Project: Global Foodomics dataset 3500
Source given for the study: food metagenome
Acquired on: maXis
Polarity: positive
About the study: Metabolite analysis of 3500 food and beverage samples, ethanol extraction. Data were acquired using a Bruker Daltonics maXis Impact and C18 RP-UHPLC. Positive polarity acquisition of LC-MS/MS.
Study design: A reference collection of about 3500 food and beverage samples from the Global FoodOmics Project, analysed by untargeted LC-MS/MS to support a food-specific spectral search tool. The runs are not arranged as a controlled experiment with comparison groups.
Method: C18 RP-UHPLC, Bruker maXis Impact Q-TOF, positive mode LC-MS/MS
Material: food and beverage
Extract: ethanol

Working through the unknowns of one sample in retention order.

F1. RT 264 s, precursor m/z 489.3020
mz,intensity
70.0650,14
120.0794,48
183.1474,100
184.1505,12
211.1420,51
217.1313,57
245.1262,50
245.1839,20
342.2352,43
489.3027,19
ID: Small ions: 70.0650 C4H8N+.

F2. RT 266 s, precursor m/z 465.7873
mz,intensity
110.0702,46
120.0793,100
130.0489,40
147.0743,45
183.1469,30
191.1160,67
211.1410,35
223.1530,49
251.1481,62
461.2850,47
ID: Not annotated.

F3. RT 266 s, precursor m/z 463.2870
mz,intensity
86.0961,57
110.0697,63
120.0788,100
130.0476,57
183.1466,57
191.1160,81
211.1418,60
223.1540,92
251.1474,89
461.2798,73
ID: Small ions: 86.0961 C5H12N+.

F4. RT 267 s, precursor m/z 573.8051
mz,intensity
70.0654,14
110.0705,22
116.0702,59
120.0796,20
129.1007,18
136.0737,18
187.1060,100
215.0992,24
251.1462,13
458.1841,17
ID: Small ions: 116.0702 C5H10NO2+, 110.0705 C5H8N3+, 70.0654 C4H8N+.

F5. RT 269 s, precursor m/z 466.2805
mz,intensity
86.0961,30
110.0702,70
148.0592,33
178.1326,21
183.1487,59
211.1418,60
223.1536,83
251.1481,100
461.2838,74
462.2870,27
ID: Small ions: 86.0961 C5H12N+.

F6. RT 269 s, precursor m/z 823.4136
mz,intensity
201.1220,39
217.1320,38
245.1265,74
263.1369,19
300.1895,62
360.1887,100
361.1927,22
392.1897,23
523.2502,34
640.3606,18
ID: No annotation.

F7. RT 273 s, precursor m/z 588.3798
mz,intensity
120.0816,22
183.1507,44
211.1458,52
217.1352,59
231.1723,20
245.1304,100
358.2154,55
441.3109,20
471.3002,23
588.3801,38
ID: Composition C31H50N5O6+; not identified further.

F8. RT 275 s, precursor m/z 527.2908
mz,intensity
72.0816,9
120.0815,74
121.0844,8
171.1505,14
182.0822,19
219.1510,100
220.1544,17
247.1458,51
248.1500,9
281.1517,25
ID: Composition C28H39N4O6+; not identified further.

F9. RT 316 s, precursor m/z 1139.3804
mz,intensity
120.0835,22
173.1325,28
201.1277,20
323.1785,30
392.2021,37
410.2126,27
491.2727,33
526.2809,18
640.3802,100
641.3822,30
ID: Small ions: 173.1325 C13H17+.

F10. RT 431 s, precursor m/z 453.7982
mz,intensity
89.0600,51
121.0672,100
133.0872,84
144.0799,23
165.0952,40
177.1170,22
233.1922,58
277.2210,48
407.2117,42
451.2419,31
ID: Small ions: 144.0799 C10H10N+, 89.0600 C4H9O2+.

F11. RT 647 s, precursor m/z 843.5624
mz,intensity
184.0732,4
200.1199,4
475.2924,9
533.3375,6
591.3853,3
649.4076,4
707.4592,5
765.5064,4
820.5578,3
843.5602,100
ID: Tentative composition C46H81N2NaO8P+. Another ion of the same compound would help confirm this.

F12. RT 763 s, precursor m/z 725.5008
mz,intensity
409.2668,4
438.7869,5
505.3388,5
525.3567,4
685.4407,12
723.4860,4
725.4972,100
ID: Tentative composition C39H73NaO8P+. What was isolated is the M+2 isotope of that ion.
